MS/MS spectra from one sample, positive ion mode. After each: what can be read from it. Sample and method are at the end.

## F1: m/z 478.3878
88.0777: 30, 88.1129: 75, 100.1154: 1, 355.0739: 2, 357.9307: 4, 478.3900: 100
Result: The ion is C29H52NO4+. A better scan would help confirm this. Confidence 0.96. Observed at 3.3 min.
Assigned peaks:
m/z 478.3900 C29H52NO4+ precursor
m/z 88.1129 C5H14N+

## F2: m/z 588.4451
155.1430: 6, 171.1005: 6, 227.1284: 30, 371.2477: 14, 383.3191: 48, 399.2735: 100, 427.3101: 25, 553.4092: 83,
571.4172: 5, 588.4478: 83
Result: Best ion formula, uncertain: C32H62NO8+. Observed at 3.4 min.
Assigned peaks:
m/z 588.4478 C32H62NO8+ precursor
m/z 571.4172 C32H59O8+ (NH3 lost)
m/z 553.4092 C32H57O7+ (H2O + NH3 lost)
m/z 399.2735 C22H39O6+
m/z 227.1284 C12H19O4+
m/z 171.1005 C9H15O3+
m/z 155.1430 C10H19O+

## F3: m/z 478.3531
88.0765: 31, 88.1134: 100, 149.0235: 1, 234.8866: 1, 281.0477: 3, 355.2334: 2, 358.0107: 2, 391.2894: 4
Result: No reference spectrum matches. Tentative formulas, best first: C28H48NO5+, score 0.66. If right, neutral C28H47NO5, [M+H]+. Assuming C28H48NO5+: fragments: 88.1134 C5H14N+, 88.0765 C4H10NO+. Observed at 3.5 min.

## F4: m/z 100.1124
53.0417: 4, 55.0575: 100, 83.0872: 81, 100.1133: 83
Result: The ion is C6H14N+. Observed at 3.6 min.

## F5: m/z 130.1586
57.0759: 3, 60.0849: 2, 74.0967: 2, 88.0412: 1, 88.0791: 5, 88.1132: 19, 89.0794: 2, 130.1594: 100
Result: Best ion formula, uncertain: C8H20N+. A better scan would help confirm this. Confidence 0.88. Observed at 3.6 min.
Assigned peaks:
m/z 130.1594 C8H20N+ precursor
m/z 88.1132 C5H14N+ (C3H6 lost)
m/z 74.0967 C4H12N+ (C4H8 lost)

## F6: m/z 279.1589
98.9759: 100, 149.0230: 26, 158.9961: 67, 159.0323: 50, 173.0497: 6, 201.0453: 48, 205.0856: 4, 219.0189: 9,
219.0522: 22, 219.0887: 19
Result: Reads as calcium adduct ion (CaC10H27N2O4+). Confidence 0.73. Observed at 3.8 min.

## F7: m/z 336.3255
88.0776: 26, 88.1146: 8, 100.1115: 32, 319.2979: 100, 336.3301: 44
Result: Best ion formula, uncertain: C22H42NO+. Confidence 0.52. Observed at 3.8 min.
Assigned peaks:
m/z 336.3301 C22H42NO+ precursor
m/z 319.2979 C22H39O+ (NH3 lost)
m/z 100.1115 C6H14N+

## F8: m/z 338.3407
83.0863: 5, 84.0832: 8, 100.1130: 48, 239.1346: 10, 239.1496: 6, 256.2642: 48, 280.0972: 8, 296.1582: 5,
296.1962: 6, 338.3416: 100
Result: Best ion formula, uncertain: C22H44NO+. A better scan would help confirm this. Confidence 0.75. Observed at 4.1 min.
Assigned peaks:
m/z 338.3416 C22H44NO+ precursor
m/z 256.2642 C16H34NO+ (C6H10 lost)
m/z 100.1130 C6H14N+
m/z 83.0863 C6H11+

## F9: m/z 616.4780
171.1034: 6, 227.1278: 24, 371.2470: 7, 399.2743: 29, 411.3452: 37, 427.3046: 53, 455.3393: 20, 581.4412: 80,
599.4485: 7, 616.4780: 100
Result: Best ion formula, uncertain: C34H66NO8+. Observed at 4.2 min.
Assigned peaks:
m/z 616.4780 C34H66NO8+ precursor
m/z 599.4485 C34H63O8+ (NH3 lost)
m/z 581.4412 C34H61O7+ (H2O + NH3 lost)
m/z 455.3393 C26H47O6+
m/z 427.3046 C24H43O6+
m/z 411.3452 C25H47O4+
m/z 399.2743 C22H39O6+
m/z 227.1278 C12H19O4+

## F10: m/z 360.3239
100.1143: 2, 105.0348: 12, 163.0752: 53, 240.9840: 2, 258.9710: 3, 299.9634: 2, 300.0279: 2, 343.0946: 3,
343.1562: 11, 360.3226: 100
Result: The ion is C22H43NNaO+. This ion alone may not settle the call. Observed at 4.4 min.

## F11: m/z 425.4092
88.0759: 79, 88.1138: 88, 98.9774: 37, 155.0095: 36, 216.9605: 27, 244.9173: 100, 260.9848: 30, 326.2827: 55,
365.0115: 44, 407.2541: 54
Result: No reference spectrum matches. Formula: undetermined. Low-mass fragments fit 88.0759 C4H10NO+. Observed at 4.5 min.

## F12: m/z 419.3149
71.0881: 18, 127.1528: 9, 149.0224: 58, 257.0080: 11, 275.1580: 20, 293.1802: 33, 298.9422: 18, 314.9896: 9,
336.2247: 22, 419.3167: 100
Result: Likely formula C26H42O4 ([M+H]+, ion C26H43O4+). Observed at 4.7 min.

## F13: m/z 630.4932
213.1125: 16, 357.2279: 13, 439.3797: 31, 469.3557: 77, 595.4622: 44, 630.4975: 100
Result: Best ion formula, uncertain: C35H68NO8+. Observed at 4.9 min.
Assigned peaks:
m/z 630.4975 C35H68NO8+ precursor
m/z 469.3557 C27H49O6+
m/z 439.3797 C27H51O4+
m/z 357.2279 C19H33O6+
m/z 213.1125 C11H17O4+

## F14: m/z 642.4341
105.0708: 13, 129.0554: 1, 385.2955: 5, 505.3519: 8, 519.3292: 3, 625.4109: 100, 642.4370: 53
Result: Best ion formula, uncertain: C38H60NO7+. Confidence 0.51. Observed at 4.9 min.
Assigned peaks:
m/z 642.4370 C38H60NO7+ precursor
m/z 625.4109 C38H57O7+ (NH3 lost)
m/z 505.3519 C30H49O6+
m/z 385.2955 C22H41O5+
m/z 105.0708 C8H9+
Chance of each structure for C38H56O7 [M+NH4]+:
0.10 CCCCCCCCCCCCCCCC(=O)OCC(O)C1OC(c2ccc(C)cc2)OC2COC(c3ccc(C)cc3)OC21 (in silico)
0.90 other

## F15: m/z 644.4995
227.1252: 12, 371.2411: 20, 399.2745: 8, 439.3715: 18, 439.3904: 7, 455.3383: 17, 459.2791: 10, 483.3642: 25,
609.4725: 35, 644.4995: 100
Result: Best ion formula, uncertain: C36H71NO6P+. The call may need more than this one scan. Observed at 5.0 min.

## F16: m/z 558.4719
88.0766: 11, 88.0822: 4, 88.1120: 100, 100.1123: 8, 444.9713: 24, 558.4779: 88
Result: Best ion formula, uncertain: C32H64NO6+. Confidence 0.51. Observed at 5.2 min.
Assigned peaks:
m/z 558.4779 C32H64NO6+ precursor
m/z 100.1123 C6H14N+
m/z 88.1120 C5H14N+
m/z 88.0766 C4H10NO+

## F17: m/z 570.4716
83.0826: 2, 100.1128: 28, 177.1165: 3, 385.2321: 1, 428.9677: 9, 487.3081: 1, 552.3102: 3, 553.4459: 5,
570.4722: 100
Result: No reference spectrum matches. Formula: undetermined. Losses from the precursor: NH3 to 553.4459. Low-mass fragments fit 100.1128 C6H14N+. Observed at 5.2 min.

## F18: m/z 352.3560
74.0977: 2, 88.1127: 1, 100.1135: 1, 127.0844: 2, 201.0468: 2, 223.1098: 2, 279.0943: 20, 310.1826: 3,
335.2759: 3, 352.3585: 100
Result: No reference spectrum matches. Formula: undetermined. Low-mass fragments fit 88.1127 C5H14N+, 74.0977 C4H12N+. Observed at 5.2 min.

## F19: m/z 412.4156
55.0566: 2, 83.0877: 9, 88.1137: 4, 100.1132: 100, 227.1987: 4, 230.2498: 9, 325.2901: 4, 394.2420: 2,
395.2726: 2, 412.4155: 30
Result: Likely formula C26H53NO2 ([M+H]+, ion C26H54NO2+). A better scan would help confirm this. Confidence 0.89. Observed at 5.3 min.
Assigned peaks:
m/z 412.4155 C26H54NO2+ precursor
m/z 230.2498 C14H32NO+
m/z 100.1132 C6H14N+
Chance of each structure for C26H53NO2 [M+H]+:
0.41 N-dodecyl-N-(2-hydroxyethyl)dodecanamide, CCCCCCCCCCCCN(CCO)C(=O)CCCCCCCCCCC
0.03 CCCCCCCCCCCC(=O)NCCCCCCCCCCCCCCO (in silico)
0.56 other

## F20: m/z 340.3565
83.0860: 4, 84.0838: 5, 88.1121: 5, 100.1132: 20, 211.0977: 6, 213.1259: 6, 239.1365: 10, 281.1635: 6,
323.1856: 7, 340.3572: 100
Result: Best ion formula, uncertain: C22H46NO+. Observed at 5.3 min.

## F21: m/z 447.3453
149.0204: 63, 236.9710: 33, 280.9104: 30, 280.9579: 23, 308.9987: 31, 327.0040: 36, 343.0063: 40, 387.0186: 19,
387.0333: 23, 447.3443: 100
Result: Best ion formula, uncertain: C28H47O4+. Some main peaks are unassigned, so the spectrum may be mixed. Observed at 5.3 min.

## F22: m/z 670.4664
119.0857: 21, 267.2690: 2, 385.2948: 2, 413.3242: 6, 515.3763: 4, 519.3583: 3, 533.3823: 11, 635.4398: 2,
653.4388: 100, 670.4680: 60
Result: Likely formula C40H60O7 ([M+NH4]+, ion C40H64NO7+). Confidence 0.79. Observed at 5.4 min.
Assigned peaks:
m/z 670.4680 C40H64NO7+ precursor
m/z 653.4388 C40H61O7+ (NH3 lost)
m/z 533.3823 C32H53O6+
m/z 515.3763 C32H51O5+
m/z 413.3242 C24H45O5+
m/z 119.0857 C9H11+
Chance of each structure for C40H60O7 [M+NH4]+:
0.30 CCCCCCCCCCCCCCCCCC(=O)OCC(O)C1OC(c2ccc(C)cc2)OC2COC(c3ccc(C)cc3)OC21
0.03 CCCCCCCCCCCCCCCCCC(=O)OCC(O)C1OC(c2ccc(C)c(C)c2)OC2COC(c3ccccc3)OC21 (in silico)
0.03 CCCCCCCCCCCCCCCC(=O)OCC(O)C1OC(c2ccc(CC)cc2)OC2COC(c3ccc(CC)cc3)OC21 (in silico)
0.64 other

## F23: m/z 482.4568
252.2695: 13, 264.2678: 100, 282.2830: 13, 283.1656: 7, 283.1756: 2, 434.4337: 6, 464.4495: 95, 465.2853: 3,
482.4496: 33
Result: A weak lead: Cer 30:1;O2, C30H59NO3, [M+H]+. Confidence 0.64. Observed at 5.5 min.
Assigned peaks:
m/z 464.4495 C30H58NO2+ (H2O lost)
m/z 434.4337 C29H56NO+ (CH4O2 lost)
m/z 264.2678 C18H34N+
m/z 252.2695 C17H34N+

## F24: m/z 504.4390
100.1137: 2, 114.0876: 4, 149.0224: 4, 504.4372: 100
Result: The ion is C30H59NNaO3+. This ion alone may not settle the call. Observed at 5.5 min.

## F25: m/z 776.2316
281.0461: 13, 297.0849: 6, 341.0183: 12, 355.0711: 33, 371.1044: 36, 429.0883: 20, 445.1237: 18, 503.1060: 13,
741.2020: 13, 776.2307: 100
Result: Likely siloxane background ion. Confidence 0.95. Observed at 5.5 min.

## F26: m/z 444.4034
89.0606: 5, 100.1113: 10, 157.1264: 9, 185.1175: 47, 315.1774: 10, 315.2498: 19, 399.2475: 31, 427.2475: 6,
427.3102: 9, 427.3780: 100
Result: Likely formula C26H50O4 ([M+NH4]+, ion C26H54NO4+). Class: Fatty Acyls. A better scan would help confirm this. Confidence 0.90. Observed at 5.5 min.
Assigned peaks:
m/z 427.3780 C26H51O4+ (NH3 lost)
m/z 185.1175 C10H17O3+
Chance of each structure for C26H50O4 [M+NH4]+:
0.29 Dioctyl sebacate, CCCCCCCCOC(=O)CCCCCCCCC(=O)OCCCCCCCC
0.06 bis(6-methylheptyl) decanedioate, CC(C)CCCCCOC(=O)CCCCCCCCC(=O)OCCCCCC(C)C
0.65 other

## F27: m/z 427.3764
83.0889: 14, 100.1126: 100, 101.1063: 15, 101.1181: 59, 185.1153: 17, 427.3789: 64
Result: Best ion formula, uncertain: C26H51O4+. A better scan would help confirm this. Observed at 5.6 min.

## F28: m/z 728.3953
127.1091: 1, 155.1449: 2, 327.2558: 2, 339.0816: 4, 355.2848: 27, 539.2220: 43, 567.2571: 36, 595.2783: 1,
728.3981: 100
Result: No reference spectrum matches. Tentative formulas, best first: C47H54NO6+, score 0.13. Observed at 5.8 min.

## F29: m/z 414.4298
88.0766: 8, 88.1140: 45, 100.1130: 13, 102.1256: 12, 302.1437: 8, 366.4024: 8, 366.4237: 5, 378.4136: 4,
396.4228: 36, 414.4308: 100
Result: Best ion formula, uncertain: C26H56NO2+. Observed at 5.8 min.

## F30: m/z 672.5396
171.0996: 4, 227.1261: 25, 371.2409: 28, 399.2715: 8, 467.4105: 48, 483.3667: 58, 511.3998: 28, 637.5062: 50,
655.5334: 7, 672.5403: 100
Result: Best ion formula, uncertain: C38H74NO8+. Observed at 5.8 min.
Assigned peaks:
m/z 672.5403 C38H74NO8+ precursor
m/z 637.5062 C38H69O7+ (H2O + NH3 lost)
m/z 511.3998 C30H55O6+
m/z 483.3667 C28H51O6+
m/z 467.4105 C29H55O4+
m/z 371.2409 C20H35O6+

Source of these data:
Run type: standard
Material: lipid standards
Method: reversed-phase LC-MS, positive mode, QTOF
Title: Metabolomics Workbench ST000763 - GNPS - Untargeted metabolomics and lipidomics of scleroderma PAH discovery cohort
